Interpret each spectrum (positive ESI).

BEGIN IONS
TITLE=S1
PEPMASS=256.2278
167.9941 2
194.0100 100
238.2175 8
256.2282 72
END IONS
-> Ion formula C15H30NO2+; adduct and structure open. A better scan would help confirm this. Retention 3.4 min.

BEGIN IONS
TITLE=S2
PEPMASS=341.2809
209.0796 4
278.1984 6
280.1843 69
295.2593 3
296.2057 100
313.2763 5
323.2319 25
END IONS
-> Ion formula probably C19H37N2O3+. A better scan would help confirm this. Much of the strong signal is not assigned to this ion. Retention 3.4 min.

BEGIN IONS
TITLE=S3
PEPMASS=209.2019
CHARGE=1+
113.0618 11
115.0261 7
121.0001 13
127.0347 14
135.0849 10
151.0731 6
163.0876 7
167.1443 25
173.1725 9
191.1682 100 C13H21N+•
END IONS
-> Ion formula probably C13H25N2+. A better scan would help confirm this. (p = 0.69). Retention 3.5 min.

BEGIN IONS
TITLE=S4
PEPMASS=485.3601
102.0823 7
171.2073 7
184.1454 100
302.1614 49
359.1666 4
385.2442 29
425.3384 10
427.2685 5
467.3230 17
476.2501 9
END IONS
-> Ion formula probably C26H49N2O6+. A better scan would help confirm this. Retention 3.5 min.

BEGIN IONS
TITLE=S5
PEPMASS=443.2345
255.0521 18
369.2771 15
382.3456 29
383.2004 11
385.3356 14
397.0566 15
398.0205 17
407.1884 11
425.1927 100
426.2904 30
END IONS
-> Ion formula probably C28H31N2O3+. Much of the strong signal is not assigned to this ion. Retention 3.6 min.

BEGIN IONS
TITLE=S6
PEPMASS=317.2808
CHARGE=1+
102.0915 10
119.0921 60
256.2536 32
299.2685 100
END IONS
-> Ion formula C17H37N2O3+; adduct and structure open. A better scan would help confirm this. Retention 3.6 min.

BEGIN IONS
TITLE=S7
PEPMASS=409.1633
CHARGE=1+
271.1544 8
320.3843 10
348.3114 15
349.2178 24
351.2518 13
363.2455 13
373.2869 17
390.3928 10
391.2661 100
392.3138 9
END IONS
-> Ion formula probably C22H26NaO6+. Much of the strong signal is not assigned to this ion. Retention 3.7 min.

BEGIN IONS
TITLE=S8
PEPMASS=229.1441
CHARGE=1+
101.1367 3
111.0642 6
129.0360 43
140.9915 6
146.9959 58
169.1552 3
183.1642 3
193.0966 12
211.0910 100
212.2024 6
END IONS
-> Ion formula C12H21O4+; adduct and structure open. A better scan would help confirm this. Much of the strong signal is not assigned to this ion. Retention 3.7 min.

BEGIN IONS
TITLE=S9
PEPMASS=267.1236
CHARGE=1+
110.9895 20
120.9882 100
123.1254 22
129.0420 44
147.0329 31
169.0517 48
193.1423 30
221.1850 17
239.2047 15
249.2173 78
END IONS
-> Ion formula probably C14H19O5+. A better scan would help confirm this. Much of the strong signal is not assigned to this ion. Retention 3.7 min.

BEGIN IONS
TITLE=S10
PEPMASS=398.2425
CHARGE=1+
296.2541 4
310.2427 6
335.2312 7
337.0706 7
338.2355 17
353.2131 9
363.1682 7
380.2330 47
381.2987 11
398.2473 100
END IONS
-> Precursor loses H2O to 380.2330. Candidate ion formulas, none certain: C21H33N3NaO3+, score 0.08. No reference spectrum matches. Retention 3.9 min.

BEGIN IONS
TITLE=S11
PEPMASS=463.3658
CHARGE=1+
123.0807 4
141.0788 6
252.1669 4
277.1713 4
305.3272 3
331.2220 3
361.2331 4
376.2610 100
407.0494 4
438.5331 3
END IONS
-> Candidate ion formulas, none certain: C26H47N4O3+, score 0.11. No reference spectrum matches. Retention 3.9 min.

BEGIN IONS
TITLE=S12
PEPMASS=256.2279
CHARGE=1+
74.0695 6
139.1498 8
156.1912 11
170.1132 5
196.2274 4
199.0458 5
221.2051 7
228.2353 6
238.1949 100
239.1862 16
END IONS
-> Ion formula probably C15H30NO2+. (p = 0.86). Retention 4.0 min.
Structure candidates for C15H26O2 [M+NH4]+, most likely first: (1,7,7-trimethyl-2-bicyclo[2.2.1]heptanyl) pentanoate, CCCCC(=O)OC1CC2CCC1(C)C2(C)C (7%); CC(C)CC(=O)OC1CC2CCC1(C)C2(C)C (4%); Linalyl isovalerate, C=CC(C)(CCC=C(C)C)OC(=O)CC(C)C (4%); none of these (85%)

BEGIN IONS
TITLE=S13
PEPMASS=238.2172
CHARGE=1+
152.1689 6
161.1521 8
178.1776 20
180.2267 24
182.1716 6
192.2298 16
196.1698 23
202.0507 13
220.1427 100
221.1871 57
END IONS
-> Ion formula probably C15H28NO+. Much of the strong signal is not assigned to this ion. Retention 4.1 min.

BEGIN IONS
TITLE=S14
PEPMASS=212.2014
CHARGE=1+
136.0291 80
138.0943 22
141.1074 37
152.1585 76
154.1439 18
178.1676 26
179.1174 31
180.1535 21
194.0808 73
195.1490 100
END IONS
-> Ion formula probably C13H26NO+. Much of the strong signal is not assigned to this ion. Retention 4.1 min.

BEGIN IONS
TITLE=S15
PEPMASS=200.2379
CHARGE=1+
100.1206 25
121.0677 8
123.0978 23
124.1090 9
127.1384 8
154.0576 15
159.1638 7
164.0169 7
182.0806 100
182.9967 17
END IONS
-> Ion formula C13H30N+; adduct and structure open. Much of the strong signal is not assigned to this ion. Retention 4.1 min.

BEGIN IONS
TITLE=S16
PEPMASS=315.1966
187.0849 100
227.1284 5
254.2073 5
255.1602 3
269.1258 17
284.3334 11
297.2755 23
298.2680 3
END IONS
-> Ion formula C20H27O3+; adduct and structure open. A better scan would help confirm this. Much of the strong signal is not assigned to this ion. Retention 4.1 min.

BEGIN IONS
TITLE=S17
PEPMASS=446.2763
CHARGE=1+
111.0444 67 C6H7O2+
129.0550 94 C6H9O3+
147.0656 24 C6H11O4+
183.1021 34 C10H15O3+
201.1129 66 C10H17O4+
211.1336 79 C12H19O3+
229.1442 100 C12H21O4+
283.1914 24 C16H27O4+
339.1810 26
429.2495 52 C22H37O8+ (loss of NH3)
END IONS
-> Likely formula C22H36O8 ([M+NH4]+, ion C22H40NO8+). (p = 0.89). Retention 4.1 min.
Structure candidates for C22H36O8 [M+NH4]+, most likely first: O=C1CCCCC(=O)OCCCCOC(=O)CCCCC(=O)OCCCCCCO1 (in silico) (9%); CC1(C)COC(=O)CCCCC(=O)OCC(C)(C)COC(=O)CCCCC(=O)OC1 (4%); O=C1CCCCCCC(=O)OCCCCOC(=O)CCCCC(=O)OCCCCO1 (in silico) (3%); none of these (84%)

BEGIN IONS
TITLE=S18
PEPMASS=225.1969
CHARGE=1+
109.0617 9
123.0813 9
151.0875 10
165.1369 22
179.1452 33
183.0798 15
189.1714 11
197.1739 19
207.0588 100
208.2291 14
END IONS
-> By mass alone: 123.0813 C8H11O+. Formula: undetermined. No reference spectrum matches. Retention 4.2 min.

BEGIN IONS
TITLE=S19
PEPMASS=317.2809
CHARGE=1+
256.2281 100 C15H30NO2+ (loss of C2H7NO)
271.2070 5
317.2814 17 C17H37N2O3+ (precursor)
END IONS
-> Likely formula C17H36N2O3 ([M+H]+, ion C17H37N2O3+). (p = 0.84). Retention 4.2 min.
Structure candidates for C17H36N2O3 [M+H]+, most likely first: O=C(CCCCCCCCCCCO)NCCCNCCO (in silico) (8%); CCCCCCCCCC(O)CC(=O)NCCCNCCO (in silico) (7%); none of these (85%)

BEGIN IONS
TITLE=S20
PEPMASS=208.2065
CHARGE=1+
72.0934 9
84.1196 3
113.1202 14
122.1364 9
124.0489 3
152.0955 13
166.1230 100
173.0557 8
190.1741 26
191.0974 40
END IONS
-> Ion formula probably C14H26N+. Much of the strong signal is not assigned to this ion. Retention 4.2 min.

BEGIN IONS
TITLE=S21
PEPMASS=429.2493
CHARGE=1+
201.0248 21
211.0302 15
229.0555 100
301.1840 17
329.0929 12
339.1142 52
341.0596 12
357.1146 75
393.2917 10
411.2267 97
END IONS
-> Ion formula C22H37O8+; adduct and structure open. A better scan would help confirm this. Much of the strong signal is not assigned to this ion. Retention 4.2 min.

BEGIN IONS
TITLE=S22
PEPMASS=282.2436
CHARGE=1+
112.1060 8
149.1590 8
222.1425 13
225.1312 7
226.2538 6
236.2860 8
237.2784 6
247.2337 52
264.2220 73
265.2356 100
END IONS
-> Ion formula probably C17H32NO2+. Much of the strong signal is not assigned to this ion. Retention 4.2 min.

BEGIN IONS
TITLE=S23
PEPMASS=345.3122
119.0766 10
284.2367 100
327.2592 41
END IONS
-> Ion formula probably C19H41N2O3+. A better scan would help confirm this. (p = 0.70). Retention 4.3 min.

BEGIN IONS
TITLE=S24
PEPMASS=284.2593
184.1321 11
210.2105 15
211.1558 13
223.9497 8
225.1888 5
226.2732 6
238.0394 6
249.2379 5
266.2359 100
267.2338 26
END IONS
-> Ion formula probably C17H34NO2+. Much of the strong signal is not assigned to this ion. Retention 4.3 min.

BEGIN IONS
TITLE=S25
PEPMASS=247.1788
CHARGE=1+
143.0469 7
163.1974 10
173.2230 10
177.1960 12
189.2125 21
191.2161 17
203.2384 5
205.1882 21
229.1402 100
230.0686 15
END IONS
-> Ion formula probably C13H24N2NaO+. This ion alone may not settle the call. Much of the strong signal is not assigned to this ion. Retention 4.3 min.

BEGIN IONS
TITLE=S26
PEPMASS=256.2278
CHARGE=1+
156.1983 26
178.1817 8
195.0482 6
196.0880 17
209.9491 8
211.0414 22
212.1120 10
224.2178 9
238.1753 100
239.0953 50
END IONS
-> Ion formula probably C15H30NO2+. Much of the strong signal is not assigned to this ion. Retention 4.4 min.

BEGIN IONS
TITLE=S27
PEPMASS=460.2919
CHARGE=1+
101.0599 18 C5H9O2+
111.0444 71 C6H7O2+
129.0551 100 C6H9O3+
147.0657 34 C6H11O4+
197.1180 39 C11H17O3+
211.1338 71 C12H19O3+
215.1286 60 C11H19O4+
229.1443 85 C12H21O4+
425.2550 30 C23H37O7+ (loss of H2O + NH3)
443.2656 47 C23H39O8+ (loss of NH3)
END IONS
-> [M+NH4]+ of C23H38O8; a weak lead is CC1(C)COC(=O)CCCCC(=O)OCCCCCCOC(=O)CCCCC(=O)OC1 or something close to it. (p = 0.51). Retention 4.5 min.
Structure candidates for C23H38O8 [M+NH4]+, most likely first: CC1(C)COC(=O)CCCCC(=O)OCCCCCCOC(=O)CCCCC(=O)OC1 (28%); CC1(C)CCOC(=O)CCCCC(=O)OCC(C)(C)COC(=O)CCCCC(=O)OC1 (in silico) (6%); none of these (66%)

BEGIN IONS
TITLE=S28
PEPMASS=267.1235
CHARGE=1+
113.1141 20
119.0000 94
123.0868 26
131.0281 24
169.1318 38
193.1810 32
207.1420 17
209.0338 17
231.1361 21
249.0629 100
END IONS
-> Ion formula C14H19O5+; adduct and structure open. A better scan would help confirm this. Much of the strong signal is not assigned to this ion. Retention 4.5 min.

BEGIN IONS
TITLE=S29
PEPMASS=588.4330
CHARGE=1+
113.1331 5 C8H17+
117.0913 17 C6H13O2+
131.0707 6 C6H11O3+
133.0865 100 C6H13O3+
157.1597 7 C10H21O+
177.1129 31 C8H17O4+
201.1855 12 C12H25O2+
221.1388 5 C10H21O5+
227.2017 7 C14H27O2+
245.2123 7 C14H29O3+
END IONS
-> Tentatively CCCCCCCCOCCOCCOCCOCCOCCOCCOCCOCCOCCOCCO (C28H58O11, [M+NH4]+). Class: Organooxygen compounds. (p = 0.59). Retention 4.5 min.
Structure candidates for C28H58O11 [M+NH4]+, most likely first: CCCCCCCCOCCOCCOCCOCCOCCOCCOCCOCCOCCOCCO (59%); CCCCC(CC)COCCOCCOCCOCCOCCOCCOCCOCCOCCOCCO (5%); none of these (36%)

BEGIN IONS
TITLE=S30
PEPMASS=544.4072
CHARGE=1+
113.1326 7 C8H17+
117.0915 14 C6H13O2+
131.0704 5 C6H11O3+
133.0862 100 C6H13O3+
157.1594 7 C10H21O+
177.1127 29 C8H17O4+
201.1851 14 C12H25O2+
221.1389 4 C10H21O5+
227.2013 4
245.2118 4
END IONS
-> Tentatively CCCCCCCCOCCOCCOCCOCCOCCOCCOCCOCCOCCO (C26H54O10, [M+NH4]+). Class: Organooxygen compounds. (p = 0.54). Retention 4.6 min.
Structure candidates for C26H54O10 [M+NH4]+, most likely first: CCCCCCCCOCCOCCOCCOCCOCCOCCOCCOCCOCCO (54%); CCCCC(CC)COCCOCCOCCOCCOCCOCCOCCOCCOCCO (6%); none of these (40%)

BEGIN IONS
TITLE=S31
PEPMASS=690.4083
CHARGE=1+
111.0444 40 C6H7O2+
129.0551 44 C6H9O3+
155.0708 41 C8H11O3+
173.0815 88 C8H13O4+
211.1337 50 C12H19O3+
217.1078 37 C10H17O5+
255.1601 57 C14H23O4+
401.2185 73 C20H33O8+
445.2450 42 C22H37O9+
673.3816 100 C34H57O13+ (loss of NH3)
END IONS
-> Likely formula C34H56O13 ([M+NH4]+, ion C34H60NO13+). Class: Carboxylic acids and derivatives. (p = 0.81). Retention 4.6 min.

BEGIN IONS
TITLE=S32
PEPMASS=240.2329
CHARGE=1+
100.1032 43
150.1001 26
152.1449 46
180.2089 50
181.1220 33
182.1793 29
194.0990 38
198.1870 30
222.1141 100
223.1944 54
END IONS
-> Ion formula probably C15H30NO+. Much of the strong signal is not assigned to this ion. Retention 4.7 min.

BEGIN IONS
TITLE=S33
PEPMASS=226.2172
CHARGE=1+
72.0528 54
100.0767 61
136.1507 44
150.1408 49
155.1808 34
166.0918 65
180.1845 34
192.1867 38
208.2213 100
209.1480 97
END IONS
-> Ion formula probably C14H28NO+. Much of the strong signal is not assigned to this ion. Retention 4.7 min.

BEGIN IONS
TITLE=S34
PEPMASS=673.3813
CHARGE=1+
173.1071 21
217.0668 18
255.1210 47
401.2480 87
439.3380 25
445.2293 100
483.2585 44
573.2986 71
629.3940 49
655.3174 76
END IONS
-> Ion formula probably C34H57O13+. This ion alone may not settle the call. Retention 4.7 min.

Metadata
Source: Homo sapiens
Mass spectrometer: LTQ Orbitrap Velos
Time: 24 h
Treatment: mock infection
Strain: HEK293T-ACE2
Material: cells
Dataset: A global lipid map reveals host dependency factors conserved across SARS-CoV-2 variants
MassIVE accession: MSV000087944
